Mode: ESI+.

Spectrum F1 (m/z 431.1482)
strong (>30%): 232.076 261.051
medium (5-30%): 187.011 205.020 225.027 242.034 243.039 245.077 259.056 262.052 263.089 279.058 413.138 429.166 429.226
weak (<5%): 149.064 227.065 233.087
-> Candidate ion formulas, none certain: C18H27N2O8S+, score 0.20. RT = 215 s

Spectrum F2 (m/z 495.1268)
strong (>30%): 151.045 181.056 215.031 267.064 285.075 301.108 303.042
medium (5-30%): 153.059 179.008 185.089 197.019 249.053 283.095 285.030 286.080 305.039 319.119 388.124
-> Candidate ion formulas, none certain: C22H27N2O7S2+, score 0.12. RT = 226 s

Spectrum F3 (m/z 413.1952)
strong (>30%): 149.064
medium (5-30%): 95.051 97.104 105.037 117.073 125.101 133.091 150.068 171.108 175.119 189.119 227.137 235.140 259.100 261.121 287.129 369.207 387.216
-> Precursor loses CO2 to 369.207. RT = 287 s

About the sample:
Organism or sample type: Homo sapiens
Acquired on: maXis
Preparation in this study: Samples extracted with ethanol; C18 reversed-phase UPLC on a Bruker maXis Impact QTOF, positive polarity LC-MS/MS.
Sample: clinical group: healthy late preterm infant; material: skin swab; method: C18 RP-UPLC maXis Impact positive mode
Repository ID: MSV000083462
